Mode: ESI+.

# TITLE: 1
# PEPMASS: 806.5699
125.0009 = 5 "C2H6O4P+"
146.9811 = 6
184.0735 = 100
185.0763 = 6
802.5380 = 7
803.5416 = 9
806.5706 = 40 "C46H81NO8P+ (precursor)"
Call: A weak lead: PC 38:6, C46H80NO8P, [M+H]+. A better scan would help confirm this. Retention 852 s.

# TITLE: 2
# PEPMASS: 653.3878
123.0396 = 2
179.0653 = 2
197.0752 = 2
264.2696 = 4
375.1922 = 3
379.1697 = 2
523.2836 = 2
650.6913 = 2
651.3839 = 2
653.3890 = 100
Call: Reads as siloxane background ion. A better scan would help confirm this. Retention 859 s.

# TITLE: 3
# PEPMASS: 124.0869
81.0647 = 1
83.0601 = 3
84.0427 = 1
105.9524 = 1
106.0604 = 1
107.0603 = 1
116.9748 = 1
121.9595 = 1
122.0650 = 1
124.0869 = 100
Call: The ion is C6H10N3+. Retention 849 s.

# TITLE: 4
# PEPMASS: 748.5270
86.0971 = 5 "C5H12N+"
124.9993 = 7 "C2H6O4P+"
184.0737 = 100
359.2593 = 16 "C23H35O3+"
360.2614 = 8
361.2736 = 7 "C23H37O3+"
390.2738 = 6
391.2841 = 5 "C24H39O4+"
607.5134 = 6
746.6053 = 12
Call: Ion formula probably C43H75NO7P+. Retention 782 s.

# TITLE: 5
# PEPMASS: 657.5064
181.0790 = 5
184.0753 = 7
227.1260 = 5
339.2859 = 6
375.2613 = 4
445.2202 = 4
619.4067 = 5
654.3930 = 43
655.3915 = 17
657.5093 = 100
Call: Ion formula probably C39H70NaO6+. This spectrum alone may not be enough to confirm it. Retention 794 s.

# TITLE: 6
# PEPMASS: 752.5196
86.0982 = 8
124.9986 = 21
146.9807 = 18
184.0723 = 100
185.0741 = 8
385.2728 = 20
386.2805 = 10 "C19H42NNaO3P+"
547.4809 = 8
608.5146 = 7 "C35H72NNaO3P+"
752.5192 = 45 "C40H76NNaO8P+ (precursor)"
Call: Ion formula probably C40H76NNaO8P+. Retention 828 s.

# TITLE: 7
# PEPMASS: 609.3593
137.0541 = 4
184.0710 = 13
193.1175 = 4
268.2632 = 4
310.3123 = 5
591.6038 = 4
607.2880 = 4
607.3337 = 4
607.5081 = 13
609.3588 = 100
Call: No annotation. Retention 779 s.

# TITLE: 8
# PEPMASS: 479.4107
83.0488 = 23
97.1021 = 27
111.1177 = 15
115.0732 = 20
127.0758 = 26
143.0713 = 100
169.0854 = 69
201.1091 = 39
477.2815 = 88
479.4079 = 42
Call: Small ions: 127.0758 C7H11O2+, 83.0488 C5H7O+. Retention 805 s.

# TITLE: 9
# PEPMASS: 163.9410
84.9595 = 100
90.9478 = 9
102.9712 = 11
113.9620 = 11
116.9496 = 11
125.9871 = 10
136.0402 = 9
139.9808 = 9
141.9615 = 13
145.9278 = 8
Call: Reads as inorganic or metal-containing ion. Retention 899 s.

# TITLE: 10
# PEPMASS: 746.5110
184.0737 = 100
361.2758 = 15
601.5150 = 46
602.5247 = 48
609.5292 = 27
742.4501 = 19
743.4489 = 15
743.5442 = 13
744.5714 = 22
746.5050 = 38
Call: Ion formula probably C43H73NO7P+. A better scan would help confirm this. Retention 864 s.

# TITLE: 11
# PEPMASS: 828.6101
124.9985 = 5
184.0736 = 100
185.0766 = 9
305.9789 = 5
808.5862 = 12
809.5884 = 9
810.6029 = 17 "C46H85NO8P+"
811.6058 = 10
825.4811 = 5
826.5883 = 4
Call: Ion formula probably C46H87NO9P+. Another ion of the same compound would help confirm this. Retention 851 s.

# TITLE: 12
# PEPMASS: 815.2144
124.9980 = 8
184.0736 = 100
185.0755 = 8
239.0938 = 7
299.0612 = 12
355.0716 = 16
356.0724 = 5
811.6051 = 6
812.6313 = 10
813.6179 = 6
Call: Reads as siloxane background ion. A better scan would help confirm this. Retention 810 s.

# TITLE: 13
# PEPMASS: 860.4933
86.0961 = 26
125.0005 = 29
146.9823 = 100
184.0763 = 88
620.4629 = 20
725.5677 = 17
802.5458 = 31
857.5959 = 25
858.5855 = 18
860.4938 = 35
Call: Small ions: 86.0961 C5H12N+. Retention 866 s.

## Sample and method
Sample origin: Homo sapiens
Instrument: maXis 4G
Preparation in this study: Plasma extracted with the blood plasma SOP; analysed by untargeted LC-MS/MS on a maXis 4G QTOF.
Material: blood plasma
Clinical group: healthy
Title: Nobel twin study blood plasma
Keywords: blood, serum, twins, NAFLD, Cirrhosis
